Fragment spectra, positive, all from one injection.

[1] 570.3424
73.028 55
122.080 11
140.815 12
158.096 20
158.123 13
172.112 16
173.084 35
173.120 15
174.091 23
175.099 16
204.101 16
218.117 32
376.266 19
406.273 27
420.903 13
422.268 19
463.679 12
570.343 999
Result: Low-mass fragments fit 172.112 C12H14N+, 73.028 C3H5O2+. No formula scored well. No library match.

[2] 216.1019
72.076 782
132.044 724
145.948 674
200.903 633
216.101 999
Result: Tentative composition C13H14NO2+. Some main peaks are unassigned, so the spectrum may be mixed.

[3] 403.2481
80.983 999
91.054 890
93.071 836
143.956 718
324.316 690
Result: Composition C24H35O5+; not identified further. Another ion of the same compound would help confirm this. Some main peaks are unassigned, so the spectrum may be mixed.

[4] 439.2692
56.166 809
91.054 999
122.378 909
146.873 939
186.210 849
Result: Composition C24H39O7+; not identified further. Another ion of the same compound would help confirm this. Some main peaks are unassigned, so the spectrum may be mixed.

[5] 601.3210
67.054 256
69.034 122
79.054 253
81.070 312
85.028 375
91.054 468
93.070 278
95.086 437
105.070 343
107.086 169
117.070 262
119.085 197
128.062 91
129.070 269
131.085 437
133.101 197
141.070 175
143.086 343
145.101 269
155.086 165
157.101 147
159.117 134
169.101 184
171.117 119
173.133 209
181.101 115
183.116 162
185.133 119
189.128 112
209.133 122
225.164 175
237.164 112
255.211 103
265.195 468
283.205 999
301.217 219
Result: Tentative composition C30H49O12+. Another ion of the same compound would help confirm this. Estimated probability 0.74.
Peak formulas, by exact mass: 301.217 = C20H29O2+; 283.205 = C20H27O+; 265.195 = C20H25+; 255.211 = C19H27+; 237.164 = C18H21+; 225.164 = C17H21+; 209.133 = C16H17+; 189.128 = C13H17O+; 185.133 = C14H17+; 181.101 = C14H13+; 173.133 = C13H17+; 171.117 = C13H15+; 169.101 = C13H13+; 159.117 = C12H15+; 157.101 = C12H13+; 155.086 = C12H11+; 145.101 = C11H13+; 143.086 = C11H11+; 141.070 = C11H9+; 133.101 = C10H13+; 131.085 = C10H11+; 129.070 = C10H9+; 119.085 = C9H11+; 117.070 = C9H9+; 107.086 = C8H11+; 105.070 = C8H9+; 95.086 = C7H11+; 93.070 = C7H9+; 91.054 = C7H7+; 85.028 = C4H5O2+; 81.070 = C6H9+; 79.054 = C6H7+; 69.034 = C4H5O+; 67.054 = C5H7+

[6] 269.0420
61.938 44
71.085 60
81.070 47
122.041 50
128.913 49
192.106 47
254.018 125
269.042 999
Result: Composition C13H10NaO5+; not identified further. Another ion of the same compound would help confirm this.

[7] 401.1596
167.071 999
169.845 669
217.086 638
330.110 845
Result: Composition C22H25O7+; not identified further. Estimated probability 0.92.
Structure candidates for C22H26O8 [M+H-H2O]+, most likely first: syringaresinol, COc1cc(C2OCC3C(c4cc(OC)c(O)c(OC)c4)OCC23)cc(OC)c1O: 30%; other: 70%
Peak formulas, by exact mass: 330.110 = C18H18O6+•; 217.086 = C13H13O3+; 167.071 = C9H11O3+

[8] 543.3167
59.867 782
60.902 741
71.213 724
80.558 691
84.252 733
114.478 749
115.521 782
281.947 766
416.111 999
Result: Composition C28H47O10+; not identified further. Another ion of the same compound would help confirm this. Some main peaks are unassigned, so the spectrum may be mixed.

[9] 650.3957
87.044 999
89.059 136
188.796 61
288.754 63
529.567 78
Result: C28H60NO15+; most likely C28H56O15 as [M+NH4]+. No structure assigned. Estimated probability 0.70.
Structure candidates for C28H56O15 [M+NH4]+, most likely first: COC(=O)CCOCCOCCOCCOCCOCCOCCOCCOCCOCCOCCOCCOCCO: 47%; other: 53%
Peak formulas, by exact mass: 89.059 = C4H9O2+; 87.044 = C4H7O2+

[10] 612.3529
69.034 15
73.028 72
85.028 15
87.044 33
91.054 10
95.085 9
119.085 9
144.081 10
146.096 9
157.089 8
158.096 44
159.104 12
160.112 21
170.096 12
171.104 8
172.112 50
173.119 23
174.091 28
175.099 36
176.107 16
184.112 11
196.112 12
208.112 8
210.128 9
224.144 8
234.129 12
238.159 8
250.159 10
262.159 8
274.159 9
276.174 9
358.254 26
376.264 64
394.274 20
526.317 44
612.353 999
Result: Candidate ion formulas, none certain: C35H50NO8+ (score 0.68, explains 85%). Under C35H50NO8+: assigned ions: 526.317 C31H44NO6+, 394.274 C26H36NO2+, 376.264 C26H34NO+, 358.254 C26H32N+, 276.174 C20H22N+, 274.159 C20H20N+, 262.159 C19H20N+, 250.159 C18H20N+, 238.159 C17H20N+, 224.144 C16H18N+, 210.128 C15H16N+, 208.112 C15H14N+, 196.112 C14H14N+, 184.112 C13H14N+, 176.107 C11H14NO+, 174.091 C11H12NO+, 172.112 C12H14N+, 170.096 C12H12N+, 160.112 C11H14N+, 158.096 C11H12N+, 146.096 C10H12N+, 144.081 C10H10N+, 119.085 C9H11+, 95.085 C7H11+, 91.054 C7H7+, 87.044 C4H7O2+, 85.028 C4H5O2+, 73.028 C3H5O2+, 69.034 C4H5O+. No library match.

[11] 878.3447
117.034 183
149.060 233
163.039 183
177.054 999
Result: C42H56NO19+; most likely C42H52O19 as [M+NH4]+. No structure assigned. Estimated probability 0.86.
Peak formulas, by exact mass: 177.054 = C10H9O3+; 163.039 = C9H7O3+; 149.060 = C9H9O2+; 117.034 = C8H5O+

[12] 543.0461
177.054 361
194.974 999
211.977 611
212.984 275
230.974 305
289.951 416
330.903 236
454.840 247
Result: Reads as inorganic or metal-containing ion. Estimated probability 0.65.

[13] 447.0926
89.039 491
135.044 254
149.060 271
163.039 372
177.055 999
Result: Tentative composition C21H19O11+. Another ion of the same compound would help confirm this. Estimated probability 0.87.
Peak formulas, by exact mass: 177.055 = C10H9O3+; 163.039 = C9H7O3+; 149.060 = C9H9O2+; 135.044 = C8H7O2+; 89.039 = C7H5+

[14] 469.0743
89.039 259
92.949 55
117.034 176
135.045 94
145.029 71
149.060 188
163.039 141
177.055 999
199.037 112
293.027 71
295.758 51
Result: Tentative composition C21H18NaO11+. Another ion of the same compound would help confirm this. Estimated probability 0.89.
Peak formulas, by exact mass: 293.027 = C11H10NaO8+; 199.037 = C10H8NaO3+; 177.055 = C10H9O3+; 163.039 = C9H7O3+; 149.060 = C9H9O2+; 145.029 = C9H5O2+; 135.045 = C8H7O2+; 117.034 = C8H5O+; 89.039 = C7H5+

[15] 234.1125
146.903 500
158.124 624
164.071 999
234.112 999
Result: C13H16NO3+; most likely C13H15NO3 as [M+H]+. No structure assigned.

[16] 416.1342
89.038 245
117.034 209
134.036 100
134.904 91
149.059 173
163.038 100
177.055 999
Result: Tentative composition C21H22NO8+. Estimated probability 0.68.
Peak formulas, by exact mass: 177.055 = C10H9O3+; 163.038 = C9H7O3+; 149.059 = C9H9O2+; 134.036 = C8H6O2+•; 117.034 = C8H5O+; 89.038 = C7H5+
